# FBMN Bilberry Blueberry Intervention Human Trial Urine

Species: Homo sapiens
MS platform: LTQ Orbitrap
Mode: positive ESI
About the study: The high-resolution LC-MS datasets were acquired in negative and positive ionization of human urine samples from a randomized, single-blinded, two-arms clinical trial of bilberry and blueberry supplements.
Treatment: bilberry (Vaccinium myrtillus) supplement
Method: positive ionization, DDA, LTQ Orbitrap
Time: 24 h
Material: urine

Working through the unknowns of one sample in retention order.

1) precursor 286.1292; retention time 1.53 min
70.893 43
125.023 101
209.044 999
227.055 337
Losses from the precursor: C3H9N to 227.055. Formula candidates: C13H20NO6+ 0.18.

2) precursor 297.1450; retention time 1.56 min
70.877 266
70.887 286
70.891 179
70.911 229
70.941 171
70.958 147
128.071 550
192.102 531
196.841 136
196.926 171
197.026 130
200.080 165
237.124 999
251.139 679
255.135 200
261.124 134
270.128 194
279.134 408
Losses from the precursor: H2O to 279.134, C2H2O to 255.135, CH2O2 to 251.139, C2H4O2 to 237.124.

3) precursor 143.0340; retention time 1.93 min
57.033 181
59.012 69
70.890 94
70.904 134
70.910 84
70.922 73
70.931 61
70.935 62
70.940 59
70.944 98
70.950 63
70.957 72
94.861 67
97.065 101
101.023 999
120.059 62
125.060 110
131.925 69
Ion formula probably C6H7O4+.
Assigned peaks: 101.023: C4H5O3+ | 59.012: C2H3O2+ | 57.033: C3H5O+

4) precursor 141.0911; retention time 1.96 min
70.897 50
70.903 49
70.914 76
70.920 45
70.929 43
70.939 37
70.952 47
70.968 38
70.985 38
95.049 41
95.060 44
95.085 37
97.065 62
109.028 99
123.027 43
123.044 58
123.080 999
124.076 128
Likely formula C8H12O2 ([M+H]+, ion C8H13O2+).
Assigned peaks: 123.080: C8H11O+ | 97.065: C6H9O+ | 95.049: C6H7O+

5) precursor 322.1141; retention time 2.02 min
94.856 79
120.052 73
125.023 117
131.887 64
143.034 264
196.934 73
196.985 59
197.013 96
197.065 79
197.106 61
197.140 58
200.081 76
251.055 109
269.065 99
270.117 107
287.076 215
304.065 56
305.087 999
Ion formula probably C13H16N5O5+.
Assigned peaks: 305.087: C13H13N4O5+ | 287.076: C13H11N4O4+ | 251.055: C13H7N4O2+ | 143.034: C6H7O4+ | 125.023: C6H5O3+

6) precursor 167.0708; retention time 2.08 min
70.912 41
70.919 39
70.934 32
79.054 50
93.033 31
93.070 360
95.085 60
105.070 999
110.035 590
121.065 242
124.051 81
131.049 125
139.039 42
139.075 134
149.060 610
Losses from the precursor: H2O to 149.060, CO to 139.075, CH2O2 to 121.065, C2H2O3 to 93.070.

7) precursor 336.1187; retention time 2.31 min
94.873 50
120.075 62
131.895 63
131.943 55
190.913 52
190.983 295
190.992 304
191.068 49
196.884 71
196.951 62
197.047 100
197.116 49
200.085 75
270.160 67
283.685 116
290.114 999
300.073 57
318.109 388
Likely formula C15H17N3O6 ([M+H]+, ion C15H18N3O6+).

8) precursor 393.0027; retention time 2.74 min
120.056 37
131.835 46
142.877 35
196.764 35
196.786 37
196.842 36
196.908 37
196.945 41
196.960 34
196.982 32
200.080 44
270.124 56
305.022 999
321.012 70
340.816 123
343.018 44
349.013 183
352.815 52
Losses from the precursor: CO2 to 349.013.

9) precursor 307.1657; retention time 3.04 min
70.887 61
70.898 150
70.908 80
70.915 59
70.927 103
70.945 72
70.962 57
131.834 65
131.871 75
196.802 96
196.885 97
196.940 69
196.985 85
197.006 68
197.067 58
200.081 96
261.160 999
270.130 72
Ion formula probably C16H23N2O4+. This scan alone may not settle the call.
Assigned peaks: 261.160: C15H21N2O2+

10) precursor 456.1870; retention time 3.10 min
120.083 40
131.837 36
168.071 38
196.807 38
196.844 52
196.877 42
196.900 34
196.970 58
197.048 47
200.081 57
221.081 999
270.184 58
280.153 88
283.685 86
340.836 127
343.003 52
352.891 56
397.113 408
Losses from the precursor: C3H9N to 397.113.

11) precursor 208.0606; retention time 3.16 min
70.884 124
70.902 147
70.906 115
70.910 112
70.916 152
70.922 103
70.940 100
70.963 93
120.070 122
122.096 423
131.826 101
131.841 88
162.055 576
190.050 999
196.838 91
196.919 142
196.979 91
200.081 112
Ion formula probably C10H10NO4+. Some main peaks are unassigned, so the spectrum may be mixed.

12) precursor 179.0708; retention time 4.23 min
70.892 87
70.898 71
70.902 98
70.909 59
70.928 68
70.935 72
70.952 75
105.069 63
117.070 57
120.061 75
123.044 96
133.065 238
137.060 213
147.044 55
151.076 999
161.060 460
Ion formula probably C10H11O3+. The call may need more than this one scan.
Assigned peaks: 161.060: C10H9O2+ | 151.076: C9H11O2+ | 147.044: C9H7O2+ | 137.060: C8H9O2+ | 133.065: C9H9O+ | 123.044: C7H7O2+ | 117.070: C9H9+ | 105.069: C8H9+
Possible structures for C10H10O3 [M+H]+ (probability): 5,6-dihydroxy-2-methyl-2,3-dihydroinden-1-one, CC1Cc2cc(O)c(O)cc2C1=O (10%) | something else (90%)

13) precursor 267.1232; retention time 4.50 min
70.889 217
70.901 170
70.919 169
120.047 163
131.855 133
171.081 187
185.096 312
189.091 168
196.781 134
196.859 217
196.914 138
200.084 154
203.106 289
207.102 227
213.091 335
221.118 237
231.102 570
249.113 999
Composition C14H19O5+; not identified further.

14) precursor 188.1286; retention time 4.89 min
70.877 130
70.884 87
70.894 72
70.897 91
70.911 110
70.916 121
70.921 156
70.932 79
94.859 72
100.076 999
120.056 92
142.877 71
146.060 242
Not annotated.

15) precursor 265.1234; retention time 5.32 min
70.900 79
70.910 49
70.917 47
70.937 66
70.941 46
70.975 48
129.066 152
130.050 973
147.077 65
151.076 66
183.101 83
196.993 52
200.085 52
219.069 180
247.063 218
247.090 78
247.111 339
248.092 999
Unassigned.

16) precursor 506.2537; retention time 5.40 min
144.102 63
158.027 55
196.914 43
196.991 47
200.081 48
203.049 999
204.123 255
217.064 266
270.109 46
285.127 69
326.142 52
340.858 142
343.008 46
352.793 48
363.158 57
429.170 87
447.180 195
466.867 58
Losses from the precursor: C3H9N to 447.180.

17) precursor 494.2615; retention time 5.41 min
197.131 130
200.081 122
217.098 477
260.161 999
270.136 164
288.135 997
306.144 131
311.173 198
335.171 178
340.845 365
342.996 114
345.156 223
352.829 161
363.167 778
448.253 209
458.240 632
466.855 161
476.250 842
Ion formula probably C23H36N5O7+. This scan alone may not settle the call.
Assigned peaks: 476.250: C23H34N5O6+ | 458.240: C23H32N5O5+ | 448.253: C22H34N5O5+ | 335.171: C16H23N4O4+ | 306.144: C15H20N3O4+ | 288.135: C17H20O4+• | 270.136: C16H18N2O2+• | 217.098: C12H13N2O2+

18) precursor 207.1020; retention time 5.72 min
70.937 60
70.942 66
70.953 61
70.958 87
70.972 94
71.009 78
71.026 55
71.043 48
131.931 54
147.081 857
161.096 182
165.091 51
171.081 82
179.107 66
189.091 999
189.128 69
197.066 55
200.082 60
Likely formula C12H14O3 ([M+H]+, ion C12H15O3+).
Assigned peaks: 189.091: C12H13O2+ | 179.107: C11H15O2+ | 171.081: C12H11O+ | 165.091: C10H13O2+ | 161.096: C11H13O+ | 147.081: C10H11O+

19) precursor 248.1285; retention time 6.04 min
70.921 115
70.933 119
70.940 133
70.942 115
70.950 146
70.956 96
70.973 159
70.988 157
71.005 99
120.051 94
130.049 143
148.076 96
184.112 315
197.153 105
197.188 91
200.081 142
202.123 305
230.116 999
Ion formula probably C14H18NO3+.
Assigned peaks: 230.116: C14H16NO2+ | 202.123: C13H16NO+ | 184.112: C13H14N+ | 148.076: C9H10NO+ | 130.049: C5H8NO3+

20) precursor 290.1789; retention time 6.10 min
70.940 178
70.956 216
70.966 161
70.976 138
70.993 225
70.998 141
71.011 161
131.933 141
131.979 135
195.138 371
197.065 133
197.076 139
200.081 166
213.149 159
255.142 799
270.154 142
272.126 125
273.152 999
Losses from the precursor: NH3 to 273.152, H2O + NH3 to 255.142.

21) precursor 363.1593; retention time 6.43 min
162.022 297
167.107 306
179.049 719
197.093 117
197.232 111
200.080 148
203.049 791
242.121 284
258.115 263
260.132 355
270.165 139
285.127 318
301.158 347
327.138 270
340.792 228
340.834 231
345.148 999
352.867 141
Losses from the precursor: H2O to 345.148, 2 H2O to 327.138.

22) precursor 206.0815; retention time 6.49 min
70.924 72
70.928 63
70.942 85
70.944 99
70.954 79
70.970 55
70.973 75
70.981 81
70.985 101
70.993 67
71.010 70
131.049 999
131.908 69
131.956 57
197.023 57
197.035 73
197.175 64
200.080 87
Losses from the precursor: C2H5NO2 to 131.049. Formula candidates: C11H12NO3+ 0.18.

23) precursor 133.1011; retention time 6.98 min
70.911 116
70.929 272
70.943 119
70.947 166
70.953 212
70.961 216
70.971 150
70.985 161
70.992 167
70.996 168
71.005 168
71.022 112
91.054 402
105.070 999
Composition C10H13+; not identified further. Some main peaks are unassigned, so the spectrum may be mixed.

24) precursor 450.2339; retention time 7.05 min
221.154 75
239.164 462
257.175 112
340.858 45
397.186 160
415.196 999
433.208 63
Losses from the precursor: H2O + NH3 to 415.196.

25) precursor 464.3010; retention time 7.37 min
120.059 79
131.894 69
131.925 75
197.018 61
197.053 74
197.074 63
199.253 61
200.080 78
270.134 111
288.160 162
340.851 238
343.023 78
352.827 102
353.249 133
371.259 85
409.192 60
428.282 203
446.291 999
Ion formula probably C26H42NO6+.
